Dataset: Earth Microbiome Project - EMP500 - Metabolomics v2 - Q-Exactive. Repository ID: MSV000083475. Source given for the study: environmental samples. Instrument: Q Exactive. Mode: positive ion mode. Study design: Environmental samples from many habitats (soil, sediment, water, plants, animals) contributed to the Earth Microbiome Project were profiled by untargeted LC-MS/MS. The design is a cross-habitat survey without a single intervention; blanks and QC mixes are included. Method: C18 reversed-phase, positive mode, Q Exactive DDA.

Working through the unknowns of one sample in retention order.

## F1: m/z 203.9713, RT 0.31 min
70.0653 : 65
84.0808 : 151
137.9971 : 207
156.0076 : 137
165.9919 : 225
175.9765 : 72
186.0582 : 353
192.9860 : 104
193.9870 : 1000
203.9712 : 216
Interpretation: No confident formula. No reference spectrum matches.

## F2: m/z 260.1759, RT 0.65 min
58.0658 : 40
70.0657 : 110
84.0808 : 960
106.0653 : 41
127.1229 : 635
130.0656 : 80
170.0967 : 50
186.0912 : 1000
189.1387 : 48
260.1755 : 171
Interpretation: Best ion formula, uncertain: C15H22N3O+. This ion alone may not settle the call. Confidence 0.57.
Annotated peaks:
58.0658 = C3H8N+
70.0657 = C4H8N+
84.0808 = C5H10N+
106.0653 = C7H8N+
127.1229 = C7H15N2+
130.0656 = C9H8N+
170.0967 = C12H12N+
186.0912 = C12H12NO+
189.1387 = C12H17N2+
260.1755 = C15H22N3O+ precursor

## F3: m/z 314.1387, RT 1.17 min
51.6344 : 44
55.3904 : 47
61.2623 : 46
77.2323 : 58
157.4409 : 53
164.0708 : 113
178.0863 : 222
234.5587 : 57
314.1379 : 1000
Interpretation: Composition C18H20NO4+; not identified further. This scan alone may not settle the call. Confidence 0.93.
Annotated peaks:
164.0708 = C9H10NO2+
178.0863 = C10H12NO2+
314.1379 = C18H20NO4+ precursor

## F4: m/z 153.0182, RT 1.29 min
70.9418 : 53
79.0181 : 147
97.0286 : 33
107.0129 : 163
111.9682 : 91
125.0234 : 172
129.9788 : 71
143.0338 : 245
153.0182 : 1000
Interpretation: Composition C7H5O4+; not identified further. May be an in-source fragment. Confidence 1.00.
Annotated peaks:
79.0181 = C5H3O+
97.0286 = C5H5O2+
125.0234 = C6H5O3+
153.0182 = C7H5O4+ precursor

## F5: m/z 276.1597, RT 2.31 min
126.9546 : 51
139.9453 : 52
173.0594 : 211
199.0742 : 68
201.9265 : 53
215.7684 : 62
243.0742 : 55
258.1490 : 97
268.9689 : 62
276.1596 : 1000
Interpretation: Best ion formula, uncertain: C16H22NO3+.

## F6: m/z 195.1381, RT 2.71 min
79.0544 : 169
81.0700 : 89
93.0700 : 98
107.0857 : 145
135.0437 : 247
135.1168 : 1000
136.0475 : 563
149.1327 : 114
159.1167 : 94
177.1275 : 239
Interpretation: C12H19O2+; most likely C12H18O2 as [M+H]+. No structure assigned. Confidence 0.77.
Annotated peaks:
79.0544 = C6H7+
81.0700 = C6H9+
93.0700 = C7H9+
107.0857 = C8H11+
135.1168 = C10H15+
149.1327 = C11H17+
159.1167 = C12H15+
177.1275 = C12H17O+
Chance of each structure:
C=C(C)C1CC=C(C)C(OC(C)=O)C1 as [M+H]+ (0.21)
cucurbic acid, CCC=CCC1C(O)CCC1CC(=O)O as [M+H-H2O]+ (0.04)
other (0.75)

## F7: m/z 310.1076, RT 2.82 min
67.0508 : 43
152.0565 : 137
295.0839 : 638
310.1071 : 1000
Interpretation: Best ion formula, uncertain: C18H16NO4+. Confidence 0.64.
Annotated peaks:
295.0839 = C17H13NO4+•
310.1071 = C18H16NO4+ precursor

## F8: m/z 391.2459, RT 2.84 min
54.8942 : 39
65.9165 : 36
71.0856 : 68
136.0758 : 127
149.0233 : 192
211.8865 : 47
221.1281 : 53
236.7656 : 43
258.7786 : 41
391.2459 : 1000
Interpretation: By mass alone: 136.0758 C8H10NO+, 71.0856 C5H11+. Commonly read as 136.0758 (tyrosine immonium), though other structures fit. No confident formula. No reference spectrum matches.

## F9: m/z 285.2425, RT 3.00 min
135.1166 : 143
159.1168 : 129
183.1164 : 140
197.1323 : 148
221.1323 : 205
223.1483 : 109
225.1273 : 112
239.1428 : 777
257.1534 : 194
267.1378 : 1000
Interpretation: Best ion formula, uncertain: C17H33O3+. This ion alone may not settle the call. Some main peaks are unassigned, so the spectrum may be mixed.

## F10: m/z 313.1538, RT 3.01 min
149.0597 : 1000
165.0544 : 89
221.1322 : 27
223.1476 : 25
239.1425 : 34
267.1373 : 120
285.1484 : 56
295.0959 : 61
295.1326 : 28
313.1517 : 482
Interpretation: Best ion formula, uncertain: C16H22N2NaO3+. Confidence 0.60.
Annotated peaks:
149.0597 = C9H9O2+
165.0544 = C9H9O3+
313.1517 = C16H22N2NaO3+ precursor

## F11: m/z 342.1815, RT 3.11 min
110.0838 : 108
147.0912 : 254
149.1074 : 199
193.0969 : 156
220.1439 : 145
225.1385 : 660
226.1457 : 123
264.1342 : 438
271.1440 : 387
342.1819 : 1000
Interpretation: Precursor loses C6H6 to 264.1342. Tentative formulas, best first: C19H24N3O3+, score 0.59. The first would be C19H23N3O3 as [M+H]+. Under C19H24N3O3+: assigned ions: 271.1440 C16H19N2O2+, 264.1342 C13H18N3O3+, 225.1385 C15H17N2+, 220.1439 C12H18N3O+, 193.0969 C10H13N2O2+, 149.1074 C9H13N2+, 147.0912 C9H11N2+. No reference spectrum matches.

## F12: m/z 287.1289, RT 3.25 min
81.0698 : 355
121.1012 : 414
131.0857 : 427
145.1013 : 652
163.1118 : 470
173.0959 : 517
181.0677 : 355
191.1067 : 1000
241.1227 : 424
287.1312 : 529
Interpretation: Precursor loses CH2O2 to 241.1227. By mass alone: 163.1118 C11H15O+, 145.1013 C11H13+, 131.0857 C10H11+, 81.0698 C6H9+. No confident formula. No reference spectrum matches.

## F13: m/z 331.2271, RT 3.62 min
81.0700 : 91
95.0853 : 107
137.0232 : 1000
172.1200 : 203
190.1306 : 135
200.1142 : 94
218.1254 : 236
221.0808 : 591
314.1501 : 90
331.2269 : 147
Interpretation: Best ion formula, uncertain: C21H31O3+.

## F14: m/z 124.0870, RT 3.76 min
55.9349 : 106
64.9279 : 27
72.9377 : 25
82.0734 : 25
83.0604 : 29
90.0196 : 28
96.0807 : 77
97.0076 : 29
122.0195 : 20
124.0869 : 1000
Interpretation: Composition C6H10N3+; not identified further. This scan alone may not settle the call.

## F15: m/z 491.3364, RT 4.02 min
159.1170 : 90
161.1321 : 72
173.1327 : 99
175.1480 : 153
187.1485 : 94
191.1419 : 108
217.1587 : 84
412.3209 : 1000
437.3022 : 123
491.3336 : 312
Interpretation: Composition C29H47O6+; not identified further. This scan alone may not settle the call.

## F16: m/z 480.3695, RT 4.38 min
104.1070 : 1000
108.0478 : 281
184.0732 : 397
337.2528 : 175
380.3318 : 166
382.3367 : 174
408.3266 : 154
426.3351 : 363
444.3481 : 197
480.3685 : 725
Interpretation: Precursor loses 2 H2O to 444.3481. By mass alone: 104.1070 C5H14NO+. Commonly read as 104.1070 (choline), though other structures fit. No confident formula. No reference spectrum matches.

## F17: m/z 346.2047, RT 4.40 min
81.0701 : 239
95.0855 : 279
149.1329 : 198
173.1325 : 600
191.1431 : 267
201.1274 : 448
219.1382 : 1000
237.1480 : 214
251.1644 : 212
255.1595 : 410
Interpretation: Tentative formulas, best first: C17H32NO4S+, score 0.89. Under C17H32NO4S+: assigned ions: 255.1595 C14H23O4+, 251.1644 C15H23O3+, 237.1480 C14H21O3+, 219.1382 C14H19O2+, 201.1274 C14H17O+, 191.1431 C13H19O+, 173.1325 C13H17+, 149.1329 C11H17+, 95.0855 C7H11+, 81.0701 C6H9+. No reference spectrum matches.

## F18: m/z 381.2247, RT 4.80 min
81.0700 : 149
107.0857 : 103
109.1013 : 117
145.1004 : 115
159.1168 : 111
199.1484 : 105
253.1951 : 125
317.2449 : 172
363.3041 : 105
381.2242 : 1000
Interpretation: Best ion formula, uncertain: C19H34NaO6+. This ion alone may not settle the call. Confidence 0.85.
Annotated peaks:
81.0700 = C6H9+
107.0857 = C8H11+
109.1013 = C8H13+
145.1004 = C11H13+
159.1168 = C12H15+
199.1484 = C15H19+
381.2242 = C19H34NaO6+ precursor

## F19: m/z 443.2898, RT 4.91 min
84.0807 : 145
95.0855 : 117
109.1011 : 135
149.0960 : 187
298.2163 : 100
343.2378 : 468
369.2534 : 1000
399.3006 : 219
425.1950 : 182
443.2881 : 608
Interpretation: Precursor loses CO2 to 399.3006. By mass alone: 149.0960 C10H13O+, 109.1011 C8H13+, 95.0855 C7H11+, 84.0807 C5H10N+. Tentative formulas, best first: C26H39N2O4+, score 0.43. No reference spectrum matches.

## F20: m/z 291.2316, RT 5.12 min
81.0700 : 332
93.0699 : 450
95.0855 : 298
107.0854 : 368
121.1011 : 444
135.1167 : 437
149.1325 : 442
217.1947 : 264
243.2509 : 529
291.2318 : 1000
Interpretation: Composition C19H31O2+; not identified further. Class: Fatty Acyls. Confidence 1.00.
Annotated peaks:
81.0700 = C6H9+
93.0699 = C7H9+
95.0855 = C7H11+
107.0854 = C8H11+
135.1167 = C10H15+
149.1325 = C11H17+
217.1947 = C16H25+
291.2318 = C19H31O2+ precursor

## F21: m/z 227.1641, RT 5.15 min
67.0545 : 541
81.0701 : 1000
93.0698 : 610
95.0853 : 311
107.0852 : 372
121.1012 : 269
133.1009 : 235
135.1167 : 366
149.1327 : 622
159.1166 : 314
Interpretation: C13H23O3+; most likely C13H22O3 as [M+H]+. No structure assigned. Class: Fatty Acyls. Confidence 0.77.
Annotated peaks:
67.0545 = C5H7+
81.0701 = C6H9+
93.0698 = C7H9+
95.0853 = C7H11+
107.0852 = C8H11+
133.1009 = C10H13+
135.1167 = C10H15+
149.1327 = C11H17+
159.1166 = C12H15+

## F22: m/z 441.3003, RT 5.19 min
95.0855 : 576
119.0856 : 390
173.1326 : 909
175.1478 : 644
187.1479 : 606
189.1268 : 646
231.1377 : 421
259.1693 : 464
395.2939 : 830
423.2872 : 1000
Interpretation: Precursor loses CH2O2 to 395.2939. By mass alone: 173.1326 C13H17+, 119.0856 C9H11+, 95.0855 C7H11+. No confident formula. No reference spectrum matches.

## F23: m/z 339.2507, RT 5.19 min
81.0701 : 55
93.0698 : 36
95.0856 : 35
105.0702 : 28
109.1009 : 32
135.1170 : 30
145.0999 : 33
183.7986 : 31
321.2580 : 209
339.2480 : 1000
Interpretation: By mass alone: 135.1170 C10H15+, 109.1009 C8H13+, 105.0702 C8H9+, 95.0856 C7H11+, 93.0698 C7H9+, 81.0701 C6H9+. No confident formula. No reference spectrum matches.

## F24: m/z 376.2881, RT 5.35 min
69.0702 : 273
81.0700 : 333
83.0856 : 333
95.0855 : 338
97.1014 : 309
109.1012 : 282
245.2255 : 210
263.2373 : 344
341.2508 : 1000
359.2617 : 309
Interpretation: Best ion formula, uncertain: C20H42NO3S+. Confidence 0.80.
Annotated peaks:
69.0702 = C5H9+
81.0700 = C6H9+
83.0856 = C6H11+
95.0855 = C7H11+
97.1014 = C7H13+
109.1012 = C8H13+
245.2255 = C18H29+
263.2373 = C18H31O+
341.2508 = C20H37O2S+
359.2617 = C20H39O3S+

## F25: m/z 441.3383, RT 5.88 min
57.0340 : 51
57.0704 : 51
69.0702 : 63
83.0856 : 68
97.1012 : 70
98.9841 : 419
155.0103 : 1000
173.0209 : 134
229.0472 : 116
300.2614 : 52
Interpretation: By mass alone: 97.1012 C7H13+, 83.0856 C6H11+, 69.0702 C5H9+, 57.0704 C4H9+, 57.0340 C3H5O+. No confident formula. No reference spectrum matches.

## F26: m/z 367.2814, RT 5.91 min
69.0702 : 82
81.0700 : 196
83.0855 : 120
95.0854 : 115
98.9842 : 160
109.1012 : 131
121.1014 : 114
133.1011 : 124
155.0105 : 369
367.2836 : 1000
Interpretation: Best ion formula, uncertain: C20H40NaO4+. This ion alone may not settle the call. Confidence 0.66.
Annotated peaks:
69.0702 = C5H9+
81.0700 = C6H9+
83.0855 = C6H11+
95.0854 = C7H11+
109.1012 = C8H13+
133.1011 = C10H13+
367.2836 = C20H40NaO4+ precursor

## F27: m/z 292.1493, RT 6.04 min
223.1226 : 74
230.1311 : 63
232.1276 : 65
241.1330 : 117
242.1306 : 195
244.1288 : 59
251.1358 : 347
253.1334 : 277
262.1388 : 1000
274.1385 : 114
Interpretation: Precursor loses H2O to 274.1385, CH2O to 262.1388. No confident formula. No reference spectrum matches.

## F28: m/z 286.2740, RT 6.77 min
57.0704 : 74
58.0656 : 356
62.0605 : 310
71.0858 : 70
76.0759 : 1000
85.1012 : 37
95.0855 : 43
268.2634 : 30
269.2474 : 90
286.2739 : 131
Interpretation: Tentatively Pentadecanoyl Ethanolamide, CCCCCCCCCCCCCCC(=O)NCCO or a related isomer (C17H35NO2, [M+H]+). Class: Organonitrogen compounds. Confidence 0.64.
Annotated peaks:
57.0704 = C4H9+
58.0656 = C3H8N+
62.0605 = C2H8NO+
71.0858 = C5H11+
76.0759 = C3H10NO+
95.0855 = C7H11+
269.2474 = C17H33O2+
286.2739 = C17H36NO2+ precursor
Chance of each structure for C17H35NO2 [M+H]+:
Pentadecanoyl Ethanolamide, CCCCCCCCCCCCCCC(=O)NCCO (0.18)
N-(2-hydroxypropyl)tetradecanamide, CCCCCCCCCCCCCC(=O)NCC(C)O (0.05)
other (0.77)

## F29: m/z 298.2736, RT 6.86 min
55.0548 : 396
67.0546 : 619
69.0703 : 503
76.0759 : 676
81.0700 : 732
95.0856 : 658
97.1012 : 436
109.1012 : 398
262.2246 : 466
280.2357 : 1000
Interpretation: Best ion formula, uncertain: C18H36NO2+. Confidence 0.66.
Annotated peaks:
55.0548 = C4H7+
67.0546 = C5H7+
69.0703 = C5H9+
76.0759 = C3H10NO+
81.0700 = C6H9+
95.0856 = C7H11+
97.1012 = C7H13+
109.1012 = C8H13+

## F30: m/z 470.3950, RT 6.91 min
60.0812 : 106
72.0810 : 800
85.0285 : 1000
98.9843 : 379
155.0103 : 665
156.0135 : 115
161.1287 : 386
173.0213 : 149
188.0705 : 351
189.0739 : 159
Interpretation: By mass alone: 161.1287 C7H17N2O2+, 85.0285 C4H5O2+, 72.0810 C4H10N+, 60.0812 C3H10N+. Commonly read as 85.0285 (the acylcarnitine marker), though other structures fit. No confident formula. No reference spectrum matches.
